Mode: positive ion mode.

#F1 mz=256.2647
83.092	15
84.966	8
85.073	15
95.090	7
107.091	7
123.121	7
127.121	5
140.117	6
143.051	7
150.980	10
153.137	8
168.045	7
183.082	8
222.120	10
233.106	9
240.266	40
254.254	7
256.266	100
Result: Best ion formula, uncertain: C16H34NO+. A better scan would help confirm this. Elutes at 4.5 min.

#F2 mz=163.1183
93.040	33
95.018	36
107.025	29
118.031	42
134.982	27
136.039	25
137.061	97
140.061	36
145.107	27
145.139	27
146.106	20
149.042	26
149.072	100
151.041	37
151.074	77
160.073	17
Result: Losses from the precursor: H2O to 145.107. No formula scored well. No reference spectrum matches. Elutes at 3.5 min.

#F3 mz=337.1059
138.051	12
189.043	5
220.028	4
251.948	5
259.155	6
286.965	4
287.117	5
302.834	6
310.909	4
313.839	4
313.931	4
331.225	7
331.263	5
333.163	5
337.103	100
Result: Best ion formula, uncertain: C18H18NaO5+. This ion alone may not settle the call. Elutes at 2.7 min.

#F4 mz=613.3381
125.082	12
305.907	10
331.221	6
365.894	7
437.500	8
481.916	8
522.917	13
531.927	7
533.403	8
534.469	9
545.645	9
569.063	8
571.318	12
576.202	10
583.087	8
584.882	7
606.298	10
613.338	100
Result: Best ion formula, uncertain: C26H54NaO14+. This ion alone may not settle the call. Elutes at 2.8 min.

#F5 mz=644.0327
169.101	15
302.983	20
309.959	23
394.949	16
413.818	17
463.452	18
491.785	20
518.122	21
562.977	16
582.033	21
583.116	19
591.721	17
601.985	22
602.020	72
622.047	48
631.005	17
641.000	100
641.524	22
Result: Losses from the precursor: C2H2O to 602.020, C3H6 to 601.985. No formula scored well. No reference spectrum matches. Elutes at 3.2 min.

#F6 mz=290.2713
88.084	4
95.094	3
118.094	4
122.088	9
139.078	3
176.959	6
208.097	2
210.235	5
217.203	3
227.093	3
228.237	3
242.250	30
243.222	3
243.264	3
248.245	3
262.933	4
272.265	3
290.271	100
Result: Best ion formula, uncertain: C16H36NO3+. A better scan would help confirm this. Elutes at 4.7 min.

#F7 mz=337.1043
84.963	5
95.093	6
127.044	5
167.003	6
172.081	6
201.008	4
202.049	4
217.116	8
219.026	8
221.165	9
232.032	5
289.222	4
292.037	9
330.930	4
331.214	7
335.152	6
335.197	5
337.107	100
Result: Best ion formula, uncertain: C18H18NaO5+. This ion alone may not settle the call. Elutes at 3.9 min.

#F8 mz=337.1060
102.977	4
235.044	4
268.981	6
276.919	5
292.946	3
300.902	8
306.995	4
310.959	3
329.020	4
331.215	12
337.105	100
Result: Best ion formula, uncertain: C18H18NaO5+. This ion alone may not settle the call. Elutes at 2.2 min.

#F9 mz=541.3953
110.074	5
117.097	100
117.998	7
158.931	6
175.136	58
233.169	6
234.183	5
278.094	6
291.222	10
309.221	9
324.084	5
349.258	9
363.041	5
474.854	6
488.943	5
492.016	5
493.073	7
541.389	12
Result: Composition C27H57O10+; not identified further. Some main peaks are unassigned, so the spectrum may be mixed. Elutes at 4.6 min.

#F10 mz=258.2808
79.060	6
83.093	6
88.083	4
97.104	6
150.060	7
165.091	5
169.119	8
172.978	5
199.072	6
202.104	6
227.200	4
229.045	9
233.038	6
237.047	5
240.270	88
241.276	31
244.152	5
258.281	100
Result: C16H36NO+; most likely C16H35NO as [M+H]+. No structure assigned. Confidence 0.77. Elutes at 4.4 min.
Peaks: 258.281 C16H36NO+ precursor | 240.270 C16H34N+ (H2O lost)
Chance of each structure for C16H35NO [M+H]+: 1-aminohexadecan-2-ol, CCCCCCCCCCCCCCC(O)CN (0.35) | something else (0.65)

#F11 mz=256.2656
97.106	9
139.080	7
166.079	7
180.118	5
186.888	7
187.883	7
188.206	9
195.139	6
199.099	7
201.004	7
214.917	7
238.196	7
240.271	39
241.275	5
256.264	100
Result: Best ion formula, uncertain: C16H34NO+. A better scan would help confirm this. Elutes at 4.6 min.

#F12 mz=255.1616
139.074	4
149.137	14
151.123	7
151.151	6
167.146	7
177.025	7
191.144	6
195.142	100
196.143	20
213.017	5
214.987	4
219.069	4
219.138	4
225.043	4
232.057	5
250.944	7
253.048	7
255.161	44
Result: Composition C14H23O4+; not identified further. A better scan would help confirm this. Some main peaks are unassigned, so the spectrum may be mixed. Elutes at 4.3 min.

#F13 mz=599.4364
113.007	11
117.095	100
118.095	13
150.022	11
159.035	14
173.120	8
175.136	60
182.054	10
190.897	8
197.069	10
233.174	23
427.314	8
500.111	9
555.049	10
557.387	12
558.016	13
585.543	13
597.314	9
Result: Composition C30H63O11+; not identified further. Some main peaks are unassigned, so the spectrum may be mixed. Elutes at 4.9 min.

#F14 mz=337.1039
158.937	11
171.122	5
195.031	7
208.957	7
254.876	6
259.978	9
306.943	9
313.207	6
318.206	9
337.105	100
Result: Best ion formula, uncertain: C18H18NaO5+. This ion alone may not settle the call. Elutes at 1.0 min.

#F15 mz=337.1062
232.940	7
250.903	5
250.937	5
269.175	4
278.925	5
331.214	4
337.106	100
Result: Best ion formula, uncertain: C18H18NaO5+. This ion alone may not settle the call. Elutes at 1.6 min.

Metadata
Mass spectrometer: impact
Sample: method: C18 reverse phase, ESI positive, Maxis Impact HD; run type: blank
Dataset: Malawi Legume Study
Keywords: Stool, metabolomics
